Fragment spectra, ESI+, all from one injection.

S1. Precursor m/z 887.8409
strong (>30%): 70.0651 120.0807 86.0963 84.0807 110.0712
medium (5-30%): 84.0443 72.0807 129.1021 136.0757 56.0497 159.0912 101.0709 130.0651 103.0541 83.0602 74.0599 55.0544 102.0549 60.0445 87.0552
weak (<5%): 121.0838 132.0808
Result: By mass alone: 159.0912 C10H11N2+, 136.0757 C8H10NO+, 130.0651 C9H8N+, 110.0712 C5H8N3+, 103.0541 C8H7+, 102.0549 C4H8NO2+, 101.0709 C4H9N2O+, 87.0552 C3H7N2O+, 86.0963 C5H12N+, 84.0807 C5H10N+, 84.0443 C4H6NO+, 83.0602 C4H7N2+, 74.0599 C3H8NO+, 72.0807 C4H10N+, 70.0651 C4H8N+, 60.0445 C2H6NO+, 56.0497 C3H6N+, 55.0544 C4H7+. Possible markers: 136.0757 (tyrosine immonium), 110.0712 (histidine immonium), 86.0963 (leucine or isoleucine immonium). Observed at 5.3 min.

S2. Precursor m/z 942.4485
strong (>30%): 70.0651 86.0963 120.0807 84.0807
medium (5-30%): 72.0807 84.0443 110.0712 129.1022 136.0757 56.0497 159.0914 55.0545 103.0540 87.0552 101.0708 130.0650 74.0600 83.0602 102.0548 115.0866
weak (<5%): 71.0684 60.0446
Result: By mass alone: 159.0914 C10H11N2+, 136.0757 C8H10NO+, 130.0650 C9H8N+, 115.0866 C5H11N2O+, 110.0712 C5H8N3+, 103.0540 C8H7+, 102.0548 C4H8NO2+, 101.0708 C4H9N2O+, 87.0552 C3H7N2O+, 86.0963 C5H12N+, 84.0807 C5H10N+, 84.0443 C4H6NO+, 83.0602 C4H7N2+, 74.0600 C3H8NO+, 72.0807 C4H10N+, 70.0651 C4H8N+, 56.0497 C3H6N+, 55.0545 C4H7+. Possible markers: 136.0757 (tyrosine immonium), 110.0712 (histidine immonium), 86.0963 (leucine or isoleucine immonium). Observed at 5.3 min.

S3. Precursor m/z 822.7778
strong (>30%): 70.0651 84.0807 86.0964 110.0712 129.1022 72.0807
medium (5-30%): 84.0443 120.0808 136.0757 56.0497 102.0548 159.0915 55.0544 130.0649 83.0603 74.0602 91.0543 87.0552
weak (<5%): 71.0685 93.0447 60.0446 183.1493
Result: By mass alone: 159.0915 C10H11N2+, 136.0757 C8H10NO+, 130.0649 C9H8N+, 110.0712 C5H8N3+, 102.0548 C4H8NO2+, 91.0543 C7H7+, 87.0552 C3H7N2O+, 86.0964 C5H12N+, 84.0807 C5H10N+, 84.0443 C4H6NO+, 83.0603 C4H7N2+, 74.0602 C3H8NO+, 72.0807 C4H10N+, 70.0651 C4H8N+, 56.0497 C3H6N+, 55.0544 C4H7+. Possible markers: 136.0757 (tyrosine immonium), 110.0712 (histidine immonium), 86.0964 (leucine or isoleucine immonium). Observed at 5.3 min.

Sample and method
Species: Mus musculus
Instrument: Q Exactive
Material: liver
Extract: 70% methanol
Dataset: BAAT knockout mouse metabolome
Tags: Mouse, bile acid, BAAT
